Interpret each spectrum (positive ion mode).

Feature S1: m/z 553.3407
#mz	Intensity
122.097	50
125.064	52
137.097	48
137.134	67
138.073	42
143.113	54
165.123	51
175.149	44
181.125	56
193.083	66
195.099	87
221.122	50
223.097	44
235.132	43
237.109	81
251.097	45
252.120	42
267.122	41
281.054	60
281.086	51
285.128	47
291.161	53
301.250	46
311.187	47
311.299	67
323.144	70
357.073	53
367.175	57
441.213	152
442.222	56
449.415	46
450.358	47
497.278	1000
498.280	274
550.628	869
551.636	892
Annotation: Tentative composition C32H51NaO4P+. This ion alone may not settle the call. Much of the strong signal is not assigned to this ion. Observed at 10.6 min.

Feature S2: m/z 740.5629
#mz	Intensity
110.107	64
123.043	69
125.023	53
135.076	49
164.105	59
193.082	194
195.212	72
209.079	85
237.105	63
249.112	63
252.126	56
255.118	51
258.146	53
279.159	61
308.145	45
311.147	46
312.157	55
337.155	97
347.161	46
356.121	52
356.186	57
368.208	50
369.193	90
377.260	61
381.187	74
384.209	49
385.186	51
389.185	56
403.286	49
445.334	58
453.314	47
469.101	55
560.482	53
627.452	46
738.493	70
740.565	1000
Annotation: Ion formula C40H79NNaO9+; adduct and structure open. This ion alone may not settle the call. Observed at 10.4 min.

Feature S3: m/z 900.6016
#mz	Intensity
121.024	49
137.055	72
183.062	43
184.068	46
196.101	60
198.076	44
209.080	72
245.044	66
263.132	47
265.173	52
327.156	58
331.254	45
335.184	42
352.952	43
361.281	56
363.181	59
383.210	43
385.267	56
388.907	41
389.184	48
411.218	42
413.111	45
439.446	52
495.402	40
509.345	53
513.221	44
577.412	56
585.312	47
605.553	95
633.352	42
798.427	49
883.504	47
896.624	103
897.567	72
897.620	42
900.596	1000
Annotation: Tentative composition C46H87NNaO14+. This ion alone may not settle the call. Observed at 10.2 min.

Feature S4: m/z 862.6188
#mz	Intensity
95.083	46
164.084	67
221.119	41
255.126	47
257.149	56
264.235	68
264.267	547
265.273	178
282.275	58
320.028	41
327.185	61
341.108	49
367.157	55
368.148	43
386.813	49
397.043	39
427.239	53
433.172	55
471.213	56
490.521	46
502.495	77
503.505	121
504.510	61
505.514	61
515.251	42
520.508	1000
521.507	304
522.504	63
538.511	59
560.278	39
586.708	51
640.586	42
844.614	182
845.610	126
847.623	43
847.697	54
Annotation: A weak lead: Hex2Cer 34:1;O2, C46H87NO13, [M+H]+. Observed at 10.4 min.
Peaks: m/z 264.267 C18H34N+; m/z 341.108 C12H21O11+; m/z 368.148 C21H22NO5+; m/z 520.508 C34H66NO2+; m/z 640.586 C39H78NO5+; m/z 844.614 C46H86NO12+ (loss of H2O)

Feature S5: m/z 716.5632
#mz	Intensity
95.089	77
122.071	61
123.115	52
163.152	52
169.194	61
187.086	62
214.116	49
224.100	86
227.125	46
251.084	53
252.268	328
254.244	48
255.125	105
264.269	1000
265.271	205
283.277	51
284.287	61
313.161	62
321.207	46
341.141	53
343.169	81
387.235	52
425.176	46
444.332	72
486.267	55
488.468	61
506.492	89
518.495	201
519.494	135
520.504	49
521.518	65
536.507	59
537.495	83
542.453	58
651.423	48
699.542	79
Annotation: Likely formula C40H77NO9 ([M+H]+, ion C40H78NO9+). Likely class: Sphingolipids. This scan alone may not settle the call. Observed at 10.7 min.
Peaks: m/z 169.194 C12H25+; m/z 252.268 C17H34N+; m/z 255.125 C16H17NO2+•; m/z 264.269 C18H34N+; m/z 444.332 C24H46NO6+; m/z 488.468 C29H62NO4+; m/z 506.492 C33H64NO2+

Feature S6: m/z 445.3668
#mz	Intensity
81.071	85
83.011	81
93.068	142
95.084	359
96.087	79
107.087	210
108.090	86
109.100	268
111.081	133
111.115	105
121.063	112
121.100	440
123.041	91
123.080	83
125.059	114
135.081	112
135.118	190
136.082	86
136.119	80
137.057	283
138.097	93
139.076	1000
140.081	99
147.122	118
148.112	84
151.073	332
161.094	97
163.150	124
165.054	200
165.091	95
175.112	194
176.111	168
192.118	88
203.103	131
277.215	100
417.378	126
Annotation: Tentative composition C29H49O3+. Observed at 10.3 min.

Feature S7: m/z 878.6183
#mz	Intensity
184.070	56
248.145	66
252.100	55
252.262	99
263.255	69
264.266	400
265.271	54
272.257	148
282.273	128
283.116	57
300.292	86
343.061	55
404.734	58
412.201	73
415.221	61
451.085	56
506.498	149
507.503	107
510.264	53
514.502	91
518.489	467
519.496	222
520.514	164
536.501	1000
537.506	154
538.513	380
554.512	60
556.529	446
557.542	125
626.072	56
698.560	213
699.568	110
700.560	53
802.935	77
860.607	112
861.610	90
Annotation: Ion formula C46H88NO14+; adduct and structure open. This scan alone may not settle the call. Observed at 10.2 min.

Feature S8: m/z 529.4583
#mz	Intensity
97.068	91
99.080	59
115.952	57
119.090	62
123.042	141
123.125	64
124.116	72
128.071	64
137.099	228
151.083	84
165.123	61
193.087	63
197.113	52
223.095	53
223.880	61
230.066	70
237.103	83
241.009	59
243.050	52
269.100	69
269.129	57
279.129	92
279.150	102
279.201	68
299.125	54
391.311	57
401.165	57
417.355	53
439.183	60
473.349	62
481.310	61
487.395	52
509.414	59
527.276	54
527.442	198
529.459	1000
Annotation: Small ions: 165.123 C6H17N2O3+, 99.080 C6H11O+. Observed at 10.8 min.

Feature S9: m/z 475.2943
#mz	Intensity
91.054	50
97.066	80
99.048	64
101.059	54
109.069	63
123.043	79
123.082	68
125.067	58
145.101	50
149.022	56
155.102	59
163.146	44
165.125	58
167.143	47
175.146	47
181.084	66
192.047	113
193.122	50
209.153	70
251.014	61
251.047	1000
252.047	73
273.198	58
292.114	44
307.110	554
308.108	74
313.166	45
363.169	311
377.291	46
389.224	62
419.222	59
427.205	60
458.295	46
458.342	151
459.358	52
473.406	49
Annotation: Tentative composition C28H44O4P+. This scan alone may not settle the call. Observed at 10.6 min.

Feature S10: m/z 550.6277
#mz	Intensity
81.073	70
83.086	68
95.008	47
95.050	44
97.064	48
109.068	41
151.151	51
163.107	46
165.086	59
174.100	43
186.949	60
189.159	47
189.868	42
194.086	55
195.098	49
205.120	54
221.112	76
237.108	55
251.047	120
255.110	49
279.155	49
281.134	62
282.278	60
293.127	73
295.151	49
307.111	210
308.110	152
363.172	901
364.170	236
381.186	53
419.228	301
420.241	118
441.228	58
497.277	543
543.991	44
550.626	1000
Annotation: Small ions: 163.107 C6H15N2O3+, 97.064 C6H9O+, 83.086 C6H11+. Observed at 10.6 min.

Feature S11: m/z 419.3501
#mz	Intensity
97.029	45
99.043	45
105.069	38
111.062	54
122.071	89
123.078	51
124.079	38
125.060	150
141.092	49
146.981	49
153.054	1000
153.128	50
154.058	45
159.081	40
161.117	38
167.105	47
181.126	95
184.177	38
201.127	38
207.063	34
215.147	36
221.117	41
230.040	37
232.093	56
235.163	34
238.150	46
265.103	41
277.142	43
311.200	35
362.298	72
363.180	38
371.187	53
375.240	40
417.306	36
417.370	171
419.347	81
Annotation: Tentative composition C27H47O3+. This scan alone may not settle the call. Observed at 10.7 min.
Peaks: m/z 97.029 C5H5O2+; m/z 125.060 C7H9O2+; m/z 153.054 C8H9O3+; m/z 221.117 C13H17O3+; m/z 419.347 C27H47O3+ (precursor)

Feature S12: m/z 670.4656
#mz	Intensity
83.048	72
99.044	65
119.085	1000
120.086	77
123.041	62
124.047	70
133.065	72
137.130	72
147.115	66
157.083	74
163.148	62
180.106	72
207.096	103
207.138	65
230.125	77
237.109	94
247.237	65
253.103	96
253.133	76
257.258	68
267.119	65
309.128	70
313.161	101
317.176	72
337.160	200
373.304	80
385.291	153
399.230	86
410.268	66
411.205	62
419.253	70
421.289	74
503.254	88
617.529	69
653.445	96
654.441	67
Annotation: Small ions: 163.148 C12H19+, 119.085 C9H11+, 99.044 C5H7O2+. Observed at 10.6 min.

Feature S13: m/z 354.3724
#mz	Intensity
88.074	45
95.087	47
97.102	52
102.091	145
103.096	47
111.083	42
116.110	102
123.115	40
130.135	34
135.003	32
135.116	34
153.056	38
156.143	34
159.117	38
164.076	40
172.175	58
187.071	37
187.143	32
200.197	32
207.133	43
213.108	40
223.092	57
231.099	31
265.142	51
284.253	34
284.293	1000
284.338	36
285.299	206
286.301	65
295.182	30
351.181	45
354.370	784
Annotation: [M+H]+ of C23H47NO; probably amylamine-C18:0, CCCCCCCCCCCCCCCCCC(=O)NCCCCC or a near isomer. Observed at 10.2 min.
Possible structures for C23H47NO [M+H]+ (probability): N-(3-methylbutyl)octadecanamide, CCCCCCCCCCCCCCCCCC(=O)NCCC(C)C 8%; amylamine-C18:0, CCCCCCCCCCCCCCCCCC(=O)NCCCCC 6%; other 86%
Peaks: m/z 97.102 C7H13+; m/z 102.091 C5H12NO+; m/z 284.293 C18H38NO+ (loss of C5H10); m/z 354.370 C23H48NO+ (precursor)

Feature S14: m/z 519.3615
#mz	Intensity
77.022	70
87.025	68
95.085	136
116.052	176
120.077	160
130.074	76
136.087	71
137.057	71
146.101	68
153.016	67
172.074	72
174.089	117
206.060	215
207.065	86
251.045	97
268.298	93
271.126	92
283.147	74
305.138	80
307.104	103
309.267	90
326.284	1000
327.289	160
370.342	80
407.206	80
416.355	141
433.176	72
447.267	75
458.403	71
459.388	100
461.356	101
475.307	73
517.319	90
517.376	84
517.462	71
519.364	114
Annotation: Likely formula C30H50N2O3S ([M+H]+, ion C30H51N2O3S+). Likely class: Carboxylic acids and derivatives. This scan alone may not settle the call. Observed at 10.1 min.
Possible structures for C30H50N2O3S [M+H]+ (probability): CCCCCCCCC=CCCCCCCCCNC(CS)C(=O)NC(Cc1ccccc1)C(=O)O (in silico) 11%; CCCCCCCCCCCCCCCCCC1NC(C(=O)NC(Cc2ccccc2)C(=O)O)CS1 (in silico) 6%; other 83%
Peaks: m/z 77.022 C2H5O3+; m/z 95.085 C7H11+; m/z 116.052 C5H10NS+; m/z 206.060 C14H8NO+; m/z 271.126 C16H19N2S+; m/z 326.284 C23H36N+; m/z 447.267 C25H39N2O3S+ (loss of C5H12); m/z 461.356 C28H49N2OS+ (loss of C2H2O2); m/z 519.364 C30H51N2O3S+ (precursor)

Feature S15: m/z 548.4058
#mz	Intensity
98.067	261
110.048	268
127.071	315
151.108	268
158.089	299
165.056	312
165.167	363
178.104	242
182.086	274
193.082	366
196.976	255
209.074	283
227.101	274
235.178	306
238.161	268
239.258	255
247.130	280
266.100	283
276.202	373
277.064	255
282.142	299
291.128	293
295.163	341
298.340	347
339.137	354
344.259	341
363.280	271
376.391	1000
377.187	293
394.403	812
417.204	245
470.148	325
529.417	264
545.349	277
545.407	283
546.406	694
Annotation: Tentative composition C29H59NO6P+. This scan alone may not settle the call. Observed at 9.8 min.

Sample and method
Source: Homo sapiens
MS platform: maXis
Study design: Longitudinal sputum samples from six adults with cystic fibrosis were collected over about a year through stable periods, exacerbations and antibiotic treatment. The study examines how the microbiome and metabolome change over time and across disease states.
Clinical group: cystic fibrosis
Material: sputum
Method: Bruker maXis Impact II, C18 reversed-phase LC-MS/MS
Extract: ethyl acetate and methanol
Title: Longitudinal CF Sputum Samples
Repository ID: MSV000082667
